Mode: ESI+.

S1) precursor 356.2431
strong (>30%): 356.2431 [C19H34NO5+ precursor]
medium (5-30%): 81.0704 [C6H9+] 84.0813 [C5H10N+] 123.1169 [C9H15+] 140.1433 [C9H18N+] 181.0855 [C10H13O3+]
weak (<5%): 87.0446 [C4H7O2+] 95.0858 [C7H11+] 99.0445 [C5H7O2+] 109.0652 [C7H9O+] 111.0808 [C7H11O+] 135.0820 153.0929 199.0963 [C10H15O4+]
Assignment: Ion formula probably C19H34NO5+. Estimated probability 0.73. Observed at 2.4 min.

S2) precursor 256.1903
strong (>30%): 111.0807 [C7H11O+] 256.1903 [C14H26NO3+ precursor]
medium (5-30%): 93.0703 [C7H9+] 95.0495 [C6H7O+] 99.0443 [C5H7O2+] 123.0807 151.0752 193.0857 195.0997 221.0808 221.1159 221.1528 [C14H21O2+] 238.1795 [C14H24NO2+] 239.0908
Assignment: C14H26NO3+; most likely C14H22O3 as [M+NH4]+. No structure assigned. Estimated probability 0.84. Observed at 2.3 min.

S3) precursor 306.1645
strong (>30%): 86.0969 [C5H12N+] 102.0564 127.0391 [C6H7O3+] 129.0660 [C5H9N2O2+] 132.1019 [C6H14NO2+] 147.0763 [C5H11N2O3+] 175.0712 [C6H11N2O4+] 219.1339 [C9H19N2O4+]
medium (5-30%): 84.0456 148.0808 155.0357 173.1307 201.1259 288.1582
Assignment: C12H24N3O6+; most likely C12H23N3O6 as [M+H]+. No structure assigned. Estimated probability 0.71. Observed at 0.7 min.

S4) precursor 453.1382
strong (>30%): 123.0440 [C7H7O2+] 139.0388 [C7H7O3+] 291.0850
medium (5-30%): 140.0439 147.0455 165.0542 [C9H9O3+] 207.0678 283.1799
weak (<5%): 85.0294 140.0692 163.0401 292.0932 328.2375 447.3521
Assignment: Tentatively Catechin-5-O-glucoside, OCC1OC(Oc2cc(O)cc3c2CC(O)C(c2ccc(O)c(O)c2)O3)C(O)C(O)C1O or a related isomer (C21H24O11, [M+H]+). Class: Flavonoids. A better scan would help confirm this. Estimated probability 0.51. Observed at 0.7 min.
Structure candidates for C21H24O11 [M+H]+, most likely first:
- Catechin-5-O-glucoside, OCC1OC(Oc2cc(O)cc3c2CC(O)C(c2ccc(O)c(O)c2)O3)C(O)C(O)C1O (16%)
- Catechin 7-O-glucopyranoside, OCC1OC(Oc2cc(O)c3c(c2)OC(c2ccc(O)c(O)c2)C(O)C3)C(O)C(O)C1O (15%)
- Catechin 3-O-glucose, OCC1OC(OC2Cc3c(O)cc(O)cc3OC2c2ccc(O)c(O)c2)C(O)C(O)C1O (6%)
- OCC1OC(CO)(OC2Cc3c(O)cc(O)cc3OC2c2ccc(O)c(O)c2)C(O)C1O (4%)
- Catechin 3'-glucoside, OCC1OC(Oc2cc(C3Oc4cc(O)cc(O)c4CC3O)ccc2O)C(O)C(O)C1O (4%)
- other (55%)

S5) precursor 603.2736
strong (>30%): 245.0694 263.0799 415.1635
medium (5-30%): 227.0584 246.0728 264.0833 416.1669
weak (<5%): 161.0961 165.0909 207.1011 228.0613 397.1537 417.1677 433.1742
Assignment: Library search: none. Tentative formulas, best first: C31H43N2O8S+ (100% of fragment height). Observed at 2.8 min.

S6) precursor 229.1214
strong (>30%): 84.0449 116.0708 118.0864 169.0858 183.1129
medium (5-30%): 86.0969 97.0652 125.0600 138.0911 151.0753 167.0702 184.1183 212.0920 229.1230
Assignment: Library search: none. No confident formula. Precursor loses C6H6 to 151.0753. Fragments with one fitting formula: 125.0600 C7H9O2+, 97.0652 C6H9O+, 86.0969 C5H12N+. Often a marker: 86.0969 (leucine or isoleucine immonium); isomers are possible. Observed at 1.0 min.

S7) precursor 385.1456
strong (>30%): 385.1453 [C16H26NaO9+ precursor]
medium (5-30%): 89.0602 [C4H9O2+] 99.0443 [C5H7O2+] 151.0390 [C8H7O3+] 165.0911 [C10H13O2+] 207.1011 [C12H15O3+] 235.0963 [C13H15O4+]
weak (<5%): 95.0495 [C6H7O+] 101.0602 [C5H9O2+] 109.0651 [C7H9O+] 123.0443 [C7H7O2+] 123.0806 125.0612 161.0959 [C11H13O+]
Assignment: C16H26NaO9+; most likely C16H26O9 as [M+Na]+. No structure assigned. A better scan would help confirm this. Estimated probability 0.78. Observed at 2.9 min.

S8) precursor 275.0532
strong (>30%): 98.9845 [H4O4P+] 105.0371 [C4H9OS+] 109.0051 [C2H6O3P+] 140.9768 [C2H6O3PS+] 169.0080 [C4H10O3PS+] 197.0393 [C6H14O3PS+]
medium (5-30%): 77.0061 [C2H5OS+] 86.0605 86.0968 127.0154 [C2H8O4P+] 198.0426 257.0423 [C8H18O3PS2+] 275.0532 [C8H20O4PS2+ precursor]
weak (<5%): 229.0112 [C6H14O3PS2+]
Assignment: C8H20O4PS2+; most likely C8H19O4PS2 as [M+H]+. No structure assigned. Estimated probability 0.85. Observed at 2.5 min.
Structure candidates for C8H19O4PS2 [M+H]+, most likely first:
- 1-diethoxyphosphorylsulfanyl-2-ethylsulfinylethane, CCOP(=O)(OCC)SCCS(=O)CC (38%)
- CCOP(=S)(OCC)OCCS(=O)CC (20%)
- CCOP(=O)(OCC)SCCSCCO (in silico) (4%)
- other (38%)

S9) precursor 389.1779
strong (>30%): 149.0232 [C8H5O3+] 389.1774 [C16H30NaO9+ precursor]
weak (<5%): 89.0602 [C4H9O2+] 99.0443 [C5H7O2+] 109.0651 [C7H9O+] 111.0442 [C6H7O2+] 123.0442 [C7H7O2+] 128.0706 167.0336 [C8H7O4+] 181.0496 [C9H9O4+] 185.0808 [C9H13O4+] 192.0385 203.0907 [C9H15O5+] 261.1302 [C10H22NaO6+]
Assignment: Ion formula probably C16H30NaO9+. This ion alone may not settle the call. Estimated probability 0.60. Observed at 2.5 min.

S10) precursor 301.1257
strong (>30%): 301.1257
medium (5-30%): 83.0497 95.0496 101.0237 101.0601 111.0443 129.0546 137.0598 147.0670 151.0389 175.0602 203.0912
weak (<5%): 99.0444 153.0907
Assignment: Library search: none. No confident formula. Fragments with one fitting formula: 129.0546 C6H9O3+, 111.0443 C6H7O2+, 101.0601 C5H9O2+, 101.0237 C4H5O3+, 99.0444 C5H7O2+, 95.0496 C6H7O+, 83.0497 C5H7O+. Observed at 2.2 min.

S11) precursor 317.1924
strong (>30%): 317.1931 [C14H30NaO6+ precursor]
medium (5-30%): 89.0602 [C4H9O2+] 133.0859 [C6H13O3+] 137.0596 [C8H9O2+] 151.0753 [C9H11O2+]
weak (<5%): 80.0549 99.0444 [C5H7O2+] 101.0601 [C5H9O2+] 125.0961 129.0548 [C6H9O3+] 149.0597 175.0753 181.0494 189.1144
Assignment: Ion formula probably C14H30NaO6+. This ion alone may not settle the call. Estimated probability 0.59. Observed at 2.6 min.

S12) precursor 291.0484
strong (>30%): 95.0166 [C2H7O2S+] 98.9846 [H4O4P+] 127.0156 [C2H8O4P+] 140.9769 [C2H6O3PS+] 155.0194 [C4H11O2S2+] 234.9856 [C4H12O5PS2+] 263.0168 [C6H16O5PS2+] 291.0483 [C8H20O5PS2+ precursor]
medium (5-30%): 77.0062 [C2H5OS+] 109.0051 [C2H6O3P+] 121.0320 [C4H9O2S+] 137.0090 [C4H9OS2+] 169.0082 [C4H10O3PS+] 216.9752 [C4H10O4PS2+]
Assignment: C8H20O5PS2+; most likely C8H19O5PS2 as [M+H]+. No structure assigned. Class: Organic sulfonic acids and derivatives. Estimated probability 0.82. Observed at 2.9 min.
Structure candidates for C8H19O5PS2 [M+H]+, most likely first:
- 1-diethoxyphosphorylsulfanyl-2-ethylsulfonylethane, CCOP(=O)(OCC)SCCS(=O)(=O)CC (38%)
- CCOP(=S)(OCC)OCCS(=O)(=O)CC (10%)
- other (52%)

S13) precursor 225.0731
strong (>30%): 225.0732 [C9H14NaO5+ precursor]
medium (5-30%): 85.0653 [C5H9O+] 93.0703 [C7H9+] 99.0444 [C5H7O2+] 107.0858 [C8H11+] 111.0807 [C7H11O+] 113.0600 [C6H9O2+] 123.0804 139.0752 [C8H11O2+] 149.0961 167.0701 [C9H11O3+] 207.1407
weak (<5%): 109.0650 [C7H9O+] 143.0701 [C7H11O3+]
Assignment: C9H14NaO5+; most likely C9H14O5 as [M+Na]+. No structure assigned. Estimated probability 0.74. Observed at 1.8 min.

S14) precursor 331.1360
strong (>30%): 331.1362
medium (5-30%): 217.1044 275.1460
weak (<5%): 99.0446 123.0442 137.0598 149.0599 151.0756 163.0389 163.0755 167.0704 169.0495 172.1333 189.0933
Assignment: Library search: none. No confident formula. Fragments with one fitting formula: 172.1333 C9H18NO2+, 123.0442 C7H7O2+, 99.0446 C5H7O2+. Observed at 2.1 min.

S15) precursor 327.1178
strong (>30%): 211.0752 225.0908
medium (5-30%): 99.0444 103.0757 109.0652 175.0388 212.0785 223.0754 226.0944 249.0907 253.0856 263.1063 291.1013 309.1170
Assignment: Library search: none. No confident formula. Fragments with one fitting formula: 109.0652 C7H9O+, 103.0757 C5H11O2+, 99.0444 C5H7O2+. Observed at 2.4 min.

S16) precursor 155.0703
strong (>30%): 81.0704 [C6H9+] 85.0653 [C5H9O+] 93.0702 [C7H9+] 95.0495 [C6H7O+] 95.0859 97.0652 [C6H9O+] 99.0444 [C5H7O2+] 109.0650 [C7H9O+] 111.0443 [C6H7O2+] 113.9639 114.0915 131.9741 137.0596 [C8H9O2+] 155.0702 [C8H11O3+ precursor]
Assignment: C8H11O3+; most likely C8H10O3 as [M+H]+. No structure assigned. Estimated probability 0.79. Observed at 1.1 min.

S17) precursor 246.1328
strong (>30%): 97.1015 [C7H13+] 125.0962 182.1174 [C10H16NO2+] 189.1147 200.1279 [C10H18NO3+] 228.1227 [C11H18NO4+]
medium (5-30%): 76.0399 [C2H6NO2+] 169.0858 [C9H13O3+] 171.1014 [C9H15O3+] 183.1040 186.1487 189.0941 190.1152 229.1095
Assignment: C11H20NO5+; most likely C11H19NO5 as [M+H]+. No structure assigned. Class: Carboxylic acids and derivatives. Estimated probability 0.98. Observed at 2.3 min.
Structure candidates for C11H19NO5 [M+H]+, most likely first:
- 9-(carboxymethylamino)-9-oxononanoic acid, O=C(O)CCCCCCCC(=O)NCC(=O)O (in silico) (22%)
- other (78%)

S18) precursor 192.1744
strong (>30%): 91.0546 [C7H7+] 100.1124 [C6H14N+] 192.1745 [C13H22N+ precursor]
medium (5-30%): 86.0969 [C5H12N+] 92.0579 105.0701 [C8H9+] 123.9645 133.0645 135.0440 147.0821
weak (<5%): 107.9604 161.0597 170.9732 175.0751
Assignment: [M]+ of C13H22N; best candidate, uncertain: Benzyl-triethylammonium, CC[N+](CC)(CC)Cc1ccccc1. The call may need more than this one scan. Estimated probability 0.50. Observed at 1.6 min.
Structure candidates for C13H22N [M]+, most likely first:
- Benzyl-triethylammonium, CC[N+](CC)(CC)Cc1ccccc1 (50%)
- other (50%)

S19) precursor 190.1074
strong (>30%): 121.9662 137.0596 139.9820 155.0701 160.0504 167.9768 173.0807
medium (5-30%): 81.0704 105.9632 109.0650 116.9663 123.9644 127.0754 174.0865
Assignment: C8H16NO4+; most likely C8H12O4 as [M+NH4]+. No structure assigned. Some main peaks are unassigned, so the spectrum may be mixed. Observed at 1.3 min.

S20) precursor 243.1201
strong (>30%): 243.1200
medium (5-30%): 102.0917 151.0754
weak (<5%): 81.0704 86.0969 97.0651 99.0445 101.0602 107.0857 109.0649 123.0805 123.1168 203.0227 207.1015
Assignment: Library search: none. No confident formula. Fragments with one fitting formula: 107.0857 C8H11+, 102.0917 C5H12NO+, 101.0602 C5H9O2+, 86.0969 C5H12N+, 81.0704 C6H9+. Often a marker: 86.0969 (leucine or isoleucine immonium); isomers are possible. Observed at 1.6 min.

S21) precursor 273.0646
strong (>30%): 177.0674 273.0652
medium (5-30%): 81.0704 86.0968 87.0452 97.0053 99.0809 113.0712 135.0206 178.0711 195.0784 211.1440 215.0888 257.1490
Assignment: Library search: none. No confident formula. Fragments with one fitting formula: 113.0712 C5H9N2O+, 99.0809 C6H11O+, 86.0968 C5H12N+, 81.0704 C6H9+. Observed at 0.7 min.

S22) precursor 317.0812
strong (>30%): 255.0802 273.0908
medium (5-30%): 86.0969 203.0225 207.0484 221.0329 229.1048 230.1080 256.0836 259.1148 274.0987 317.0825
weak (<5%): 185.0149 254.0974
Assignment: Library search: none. No confident formula. Precursor loses CO2 to 273.0908. Fragments with one fitting formula: 86.0969 C5H12N+. Observed at 0.9 min.

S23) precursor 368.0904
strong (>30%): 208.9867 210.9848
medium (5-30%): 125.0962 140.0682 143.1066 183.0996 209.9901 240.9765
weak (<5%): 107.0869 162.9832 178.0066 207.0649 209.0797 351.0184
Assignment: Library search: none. Tentative formulas, best first: C15H18N3O6S+ (75% of fragment height). The first would be C15H17N3O6S as [M+H]+. Fragments with one fitting formula: 143.1066 C8H15O2+. Observed at 0.9 min.

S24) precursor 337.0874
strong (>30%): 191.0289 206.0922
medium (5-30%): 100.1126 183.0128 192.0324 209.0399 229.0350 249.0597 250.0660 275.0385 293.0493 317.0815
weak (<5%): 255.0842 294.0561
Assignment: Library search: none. No confident formula. Precursor loses C6H10O4 to 191.0289. Fragments with one fitting formula: 100.1126 C6H14N+. Observed at 0.9 min.

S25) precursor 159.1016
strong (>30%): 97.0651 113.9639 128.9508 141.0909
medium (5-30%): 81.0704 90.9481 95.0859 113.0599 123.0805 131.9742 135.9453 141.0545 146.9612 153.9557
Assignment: C8H15O3+; most likely C8H14O3 as [M+H]+. No structure assigned. Some main peaks are unassigned, so the spectrum may be mixed. Observed at 0.8 min.

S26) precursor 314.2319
strong (>30%): 314.2321 [C17H32NO4+ precursor]
medium (5-30%): 81.0704 [C6H9+] 84.0813 [C5H10N+] 99.0444 [C5H7O2+] 123.1169 [C9H15+] 140.1433 [C9H18N+] 149.0596 [C9H9O2+] 152.0421
weak (<5%): 95.0860 [C7H11+] 111.0444 [C6H7O2+] 151.0388 [C8H7O3+] 165.0909 [C10H13O2+] 183.1016 [C10H15O3+] 281.1379
Assignment: Ion formula probably C17H32NO4+. Estimated probability 0.82. Observed at 2.7 min.

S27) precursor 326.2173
strong (>30%): 87.0445 [C4H7O2+] 89.0602 [C4H9O2+] 133.0859 [C6H13O3+] 283.1747 [C12H27O7+]
medium (5-30%): 99.0455 103.0394 [C4H7O3+] 103.0768 109.0651 [C7H9O+] 125.0977 177.1119 [C8H17O4+] 281.1602 [C12H25O7+] 307.1515 308.1547 309.1726
Assignment: Ion formula probably C14H32NO7+. Estimated probability 0.63. Observed at 2.0 min.

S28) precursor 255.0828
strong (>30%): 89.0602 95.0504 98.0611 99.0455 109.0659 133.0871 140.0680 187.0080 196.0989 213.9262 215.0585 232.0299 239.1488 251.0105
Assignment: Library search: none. No confident formula. Fragments with one fitting formula: 89.0602 C4H9O2+. Often a marker: 89.0602 (polyethylene glycol unit); isomers are possible. Observed at 0.7 min.

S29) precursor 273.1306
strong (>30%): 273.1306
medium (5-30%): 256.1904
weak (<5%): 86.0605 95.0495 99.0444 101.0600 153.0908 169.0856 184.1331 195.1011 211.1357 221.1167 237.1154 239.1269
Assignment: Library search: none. No confident formula. Fragments with one fitting formula: 101.0600 C5H9O2+, 95.0495 C6H7O+. Observed at 2.2 min.

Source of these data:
Listed for the study as a whole: Homo sapiens, environmental samples
Instrument: Orbitrap (Q-Exactive)
Study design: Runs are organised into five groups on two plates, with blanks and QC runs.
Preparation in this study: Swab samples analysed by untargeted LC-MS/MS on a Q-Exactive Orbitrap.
Run details: material: swab
Accession: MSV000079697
